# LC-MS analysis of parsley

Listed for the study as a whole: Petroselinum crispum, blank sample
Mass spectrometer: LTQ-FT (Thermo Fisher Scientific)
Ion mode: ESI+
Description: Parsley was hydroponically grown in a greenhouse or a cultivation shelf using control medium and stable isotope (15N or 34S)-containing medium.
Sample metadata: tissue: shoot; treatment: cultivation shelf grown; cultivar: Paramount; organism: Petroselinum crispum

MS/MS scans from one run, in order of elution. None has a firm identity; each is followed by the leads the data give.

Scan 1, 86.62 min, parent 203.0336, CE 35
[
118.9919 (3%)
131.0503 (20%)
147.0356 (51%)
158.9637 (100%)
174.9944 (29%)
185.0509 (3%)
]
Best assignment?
Best ion formula, uncertain: C11H7O4+. This scan alone may not settle the call. Some main peaks are unassigned, so the spectrum may be mixed.

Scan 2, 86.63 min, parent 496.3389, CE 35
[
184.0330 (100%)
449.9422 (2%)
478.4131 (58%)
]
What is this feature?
Best ion formula, uncertain: C24H51NO7P+. This scan alone may not settle the call. Some main peaks are unassigned, so the spectrum may be mixed.

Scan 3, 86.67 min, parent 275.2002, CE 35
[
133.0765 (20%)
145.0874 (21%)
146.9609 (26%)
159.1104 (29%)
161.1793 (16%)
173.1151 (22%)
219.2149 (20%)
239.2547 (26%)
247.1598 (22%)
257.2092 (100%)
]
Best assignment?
Formula: undetermined. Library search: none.

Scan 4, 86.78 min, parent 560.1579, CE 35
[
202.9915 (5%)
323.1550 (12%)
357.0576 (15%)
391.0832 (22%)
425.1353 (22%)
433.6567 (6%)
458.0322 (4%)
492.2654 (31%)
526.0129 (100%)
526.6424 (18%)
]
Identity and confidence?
Likely multiply charged ion. This ion alone may not settle the call. (p = 0.90) The spectrum may be mixed.

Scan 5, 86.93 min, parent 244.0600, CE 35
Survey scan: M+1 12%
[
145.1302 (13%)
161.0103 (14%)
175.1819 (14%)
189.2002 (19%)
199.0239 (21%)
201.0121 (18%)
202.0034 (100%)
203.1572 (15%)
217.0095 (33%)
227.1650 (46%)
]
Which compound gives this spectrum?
Best ion formula, uncertain: C13H10NO4+. This ion alone may not settle the call. Some main peaks are unassigned, so the spectrum may be mixed.

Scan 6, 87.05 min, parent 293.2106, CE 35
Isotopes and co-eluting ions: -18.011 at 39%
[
169.0740 (4%)
170.9609 (14%)
239.1678 (2%)
257.1767 (6%)
275.2010 (100%) C18H27O2+
284.2336 (3%)
]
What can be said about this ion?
Best ion formula, uncertain: C18H29O3+. (p = 0.57)

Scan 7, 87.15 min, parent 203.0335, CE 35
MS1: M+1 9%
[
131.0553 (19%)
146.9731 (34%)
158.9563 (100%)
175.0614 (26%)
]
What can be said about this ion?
Likely inorganic or metal-containing ion. (p = 0.80)

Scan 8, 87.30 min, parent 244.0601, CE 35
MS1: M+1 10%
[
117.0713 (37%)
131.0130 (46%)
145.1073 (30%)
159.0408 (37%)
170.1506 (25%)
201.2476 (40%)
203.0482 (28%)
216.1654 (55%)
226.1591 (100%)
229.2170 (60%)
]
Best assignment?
Best ion formula, uncertain: C13H10NO4+. This ion alone may not settle the call. Some main peaks are unassigned, so the spectrum may be mixed.

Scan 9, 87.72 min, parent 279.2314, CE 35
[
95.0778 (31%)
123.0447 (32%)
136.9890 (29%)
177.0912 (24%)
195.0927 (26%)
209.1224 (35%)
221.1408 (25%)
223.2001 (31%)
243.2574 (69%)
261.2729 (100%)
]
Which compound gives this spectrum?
Best ion formula, uncertain: C18H31O2+. This scan alone may not settle the call. Some main peaks are unassigned, so the spectrum may be mixed.

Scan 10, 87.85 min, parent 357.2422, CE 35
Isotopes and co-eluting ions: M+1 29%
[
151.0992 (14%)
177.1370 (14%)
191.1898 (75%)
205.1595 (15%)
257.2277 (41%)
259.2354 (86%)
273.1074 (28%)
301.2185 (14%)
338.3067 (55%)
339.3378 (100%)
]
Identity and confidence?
Best ion formula, uncertain: C23H33O3+. Some main peaks are unassigned, so the spectrum may be mixed.

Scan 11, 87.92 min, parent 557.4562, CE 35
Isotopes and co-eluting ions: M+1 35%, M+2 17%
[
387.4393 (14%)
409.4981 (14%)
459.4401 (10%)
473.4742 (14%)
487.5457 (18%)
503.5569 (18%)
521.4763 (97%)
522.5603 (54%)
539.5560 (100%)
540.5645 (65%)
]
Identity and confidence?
Best ion formula, uncertain: C36H61O4+. Some main peaks are unassigned, so the spectrum may be mixed.

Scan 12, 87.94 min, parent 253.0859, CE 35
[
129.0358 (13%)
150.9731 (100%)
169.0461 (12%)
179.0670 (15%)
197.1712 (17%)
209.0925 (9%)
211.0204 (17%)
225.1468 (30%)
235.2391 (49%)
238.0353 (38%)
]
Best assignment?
Best ion formula, uncertain: C16H13O3+. This ion alone may not settle the call. Some main peaks are unassigned, so the spectrum may be mixed.

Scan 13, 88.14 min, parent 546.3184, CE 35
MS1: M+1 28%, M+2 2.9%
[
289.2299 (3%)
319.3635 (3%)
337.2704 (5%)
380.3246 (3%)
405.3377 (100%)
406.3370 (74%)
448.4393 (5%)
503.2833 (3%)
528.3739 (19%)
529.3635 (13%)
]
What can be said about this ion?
Ranked ion formulas (unconfirmed): C27H49NO8P+ (score 0.47, explains 42%). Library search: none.

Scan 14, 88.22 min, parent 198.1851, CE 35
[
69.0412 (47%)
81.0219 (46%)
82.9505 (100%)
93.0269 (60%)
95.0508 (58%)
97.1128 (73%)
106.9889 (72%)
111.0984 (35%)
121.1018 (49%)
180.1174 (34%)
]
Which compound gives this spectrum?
Best ion formula, uncertain: C12H24NO+. Some main peaks are unassigned, so the spectrum may be mixed.

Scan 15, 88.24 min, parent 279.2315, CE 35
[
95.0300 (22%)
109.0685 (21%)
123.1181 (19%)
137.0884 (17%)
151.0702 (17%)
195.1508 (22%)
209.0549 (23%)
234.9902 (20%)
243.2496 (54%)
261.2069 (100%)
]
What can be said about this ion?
Best ion formula, uncertain: C18H31O2+. Some main peaks are unassigned, so the spectrum may be mixed.
